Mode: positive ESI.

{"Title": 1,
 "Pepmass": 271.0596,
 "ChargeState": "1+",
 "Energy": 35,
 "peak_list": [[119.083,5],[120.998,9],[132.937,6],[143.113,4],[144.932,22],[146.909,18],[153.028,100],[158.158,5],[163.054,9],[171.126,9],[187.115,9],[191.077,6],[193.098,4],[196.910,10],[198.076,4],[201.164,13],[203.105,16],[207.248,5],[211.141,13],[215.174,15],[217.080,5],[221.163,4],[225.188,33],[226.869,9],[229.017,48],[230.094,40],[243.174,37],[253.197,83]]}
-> Tentative composition C15H11O5+. This scan alone may not settle the call. Some main peaks are unassigned, so the spectrum may be mixed. tR 5.5 min.

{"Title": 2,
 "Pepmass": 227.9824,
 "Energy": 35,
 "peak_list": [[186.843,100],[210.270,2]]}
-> Reads as inorganic or metal-containing ion. Estimated probability 0.65. tR 5.5 min.

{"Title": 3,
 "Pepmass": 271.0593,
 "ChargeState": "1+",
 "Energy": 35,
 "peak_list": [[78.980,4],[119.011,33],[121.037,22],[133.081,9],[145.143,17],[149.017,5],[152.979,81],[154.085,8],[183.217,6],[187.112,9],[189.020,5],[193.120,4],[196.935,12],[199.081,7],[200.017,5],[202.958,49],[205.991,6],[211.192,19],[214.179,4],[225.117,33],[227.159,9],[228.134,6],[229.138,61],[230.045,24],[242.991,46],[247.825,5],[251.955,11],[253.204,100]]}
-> Tentative composition C15H11O5+. This scan alone may not settle the call. Some main peaks are unassigned, so the spectrum may be mixed. tR 5.6 min.

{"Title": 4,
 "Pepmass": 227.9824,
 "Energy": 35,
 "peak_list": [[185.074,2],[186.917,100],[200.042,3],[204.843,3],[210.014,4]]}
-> Reads as inorganic or metal-containing ion. This scan alone may not settle the call. Estimated probability 0.78. tR 5.6 min.

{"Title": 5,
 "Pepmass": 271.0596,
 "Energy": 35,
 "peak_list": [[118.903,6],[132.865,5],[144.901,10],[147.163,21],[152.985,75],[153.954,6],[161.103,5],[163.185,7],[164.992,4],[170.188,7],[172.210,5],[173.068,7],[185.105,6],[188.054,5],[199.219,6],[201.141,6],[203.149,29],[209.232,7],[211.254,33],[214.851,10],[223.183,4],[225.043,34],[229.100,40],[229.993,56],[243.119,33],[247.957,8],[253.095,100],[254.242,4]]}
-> Tentative composition C15H11O5+. This scan alone may not settle the call. Some main peaks are unassigned, so the spectrum may be mixed. tR 5.6 min.

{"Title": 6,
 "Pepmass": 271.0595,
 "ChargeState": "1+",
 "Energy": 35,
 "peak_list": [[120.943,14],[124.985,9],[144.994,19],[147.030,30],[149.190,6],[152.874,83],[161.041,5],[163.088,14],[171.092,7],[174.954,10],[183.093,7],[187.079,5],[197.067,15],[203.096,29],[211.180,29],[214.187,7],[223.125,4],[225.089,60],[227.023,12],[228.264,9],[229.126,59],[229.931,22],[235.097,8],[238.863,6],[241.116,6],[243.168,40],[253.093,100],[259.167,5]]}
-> Tentative composition C15H11O5+. This scan alone may not settle the call. Some main peaks are unassigned, so the spectrum may be mixed. tR 5.6 min.

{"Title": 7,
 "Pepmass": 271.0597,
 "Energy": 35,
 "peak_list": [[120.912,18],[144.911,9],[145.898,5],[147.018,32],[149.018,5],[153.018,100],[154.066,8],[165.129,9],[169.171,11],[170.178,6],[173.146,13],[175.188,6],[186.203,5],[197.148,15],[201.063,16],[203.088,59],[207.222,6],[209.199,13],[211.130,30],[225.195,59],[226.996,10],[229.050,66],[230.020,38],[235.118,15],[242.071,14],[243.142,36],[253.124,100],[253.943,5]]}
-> Tentative composition C15H11O5+. Some main peaks are unassigned, so the spectrum may be mixed. tR 5.7 min.

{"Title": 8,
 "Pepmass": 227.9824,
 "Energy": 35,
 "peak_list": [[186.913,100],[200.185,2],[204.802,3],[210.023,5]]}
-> Reads as inorganic or metal-containing ion. Estimated probability 0.65. tR 5.7 min.

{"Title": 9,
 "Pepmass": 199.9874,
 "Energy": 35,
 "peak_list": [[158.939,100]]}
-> Reads as inorganic or metal-containing ion. Estimated probability 0.65. The spectrum may be mixed. tR 5.7 min.

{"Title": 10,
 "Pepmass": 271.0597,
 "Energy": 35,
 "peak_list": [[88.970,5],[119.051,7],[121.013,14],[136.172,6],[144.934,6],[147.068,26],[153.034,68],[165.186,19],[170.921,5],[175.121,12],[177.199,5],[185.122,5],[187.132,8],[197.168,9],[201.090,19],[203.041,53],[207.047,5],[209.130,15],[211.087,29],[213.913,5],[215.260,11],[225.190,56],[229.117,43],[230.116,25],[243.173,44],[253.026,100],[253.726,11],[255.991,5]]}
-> Tentative composition C15H11O5+. This scan alone may not settle the call. Some main peaks are unassigned, so the spectrum may be mixed. tR 5.7 min.

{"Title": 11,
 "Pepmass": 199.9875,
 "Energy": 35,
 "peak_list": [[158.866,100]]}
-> Reads as inorganic or metal-containing ion. This scan alone may not settle the call. Estimated probability 0.78. The spectrum may be mixed. tR 5.7 min.

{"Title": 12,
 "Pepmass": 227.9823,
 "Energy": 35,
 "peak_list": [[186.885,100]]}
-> Reads as inorganic or metal-containing ion. Estimated probability 0.65. tR 5.7 min.

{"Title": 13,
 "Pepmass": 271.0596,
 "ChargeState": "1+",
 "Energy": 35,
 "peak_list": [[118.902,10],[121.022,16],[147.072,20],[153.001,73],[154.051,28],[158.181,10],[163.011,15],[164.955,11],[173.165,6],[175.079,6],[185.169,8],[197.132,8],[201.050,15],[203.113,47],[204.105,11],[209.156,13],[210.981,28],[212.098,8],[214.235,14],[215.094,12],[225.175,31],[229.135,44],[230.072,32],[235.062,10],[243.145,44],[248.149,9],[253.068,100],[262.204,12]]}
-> Tentative composition C15H11O5+. This scan alone may not settle the call. Some main peaks are unassigned, so the spectrum may be mixed. tR 5.7 min.

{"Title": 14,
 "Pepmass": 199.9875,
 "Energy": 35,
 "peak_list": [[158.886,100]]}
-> Reads as inorganic or metal-containing ion. Estimated probability 0.65. tR 5.8 min.

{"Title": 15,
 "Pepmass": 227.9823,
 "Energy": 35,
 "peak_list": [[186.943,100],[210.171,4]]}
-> Candidate ion formulas, none certain: C6H8Cl2NO4+ (score 0.17, explains 60%). tR 5.8 min.

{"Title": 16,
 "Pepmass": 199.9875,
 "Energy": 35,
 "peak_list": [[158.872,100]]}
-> Reads as inorganic or metal-containing ion. This scan alone may not settle the call. Estimated probability 0.78. tR 5.8 min.

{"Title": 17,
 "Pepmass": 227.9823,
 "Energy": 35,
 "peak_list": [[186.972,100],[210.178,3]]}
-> Reads as inorganic or metal-containing ion. This scan alone may not settle the call. Estimated probability 0.78. tR 5.8 min.

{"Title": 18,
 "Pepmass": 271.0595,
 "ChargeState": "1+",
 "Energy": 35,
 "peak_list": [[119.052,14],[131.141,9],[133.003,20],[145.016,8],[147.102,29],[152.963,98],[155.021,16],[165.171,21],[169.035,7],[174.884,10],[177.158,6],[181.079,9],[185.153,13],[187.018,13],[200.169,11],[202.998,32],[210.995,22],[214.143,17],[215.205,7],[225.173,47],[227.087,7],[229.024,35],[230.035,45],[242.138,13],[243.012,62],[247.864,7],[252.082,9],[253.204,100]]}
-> Tentative composition C15H11O5+. This scan alone may not settle the call. Some main peaks are unassigned, so the spectrum may be mixed. tR 5.8 min.

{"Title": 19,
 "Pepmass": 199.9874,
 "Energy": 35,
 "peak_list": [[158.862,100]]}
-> Reads as inorganic or metal-containing ion. This scan alone may not settle the call. Estimated probability 0.78. tR 5.8 min.

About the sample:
Listed for the study as a whole: Petroselinum crispum, blank sample
Instrument: LTQ-FT (Thermo Fisher Scientific)
This injection: organism: Petroselinum crispum; tissue: shoot; cultivar: Paramount; treatment: cultivation shelf grown, 15N labeled
Dataset: LC-MS analysis of parsley
Accession: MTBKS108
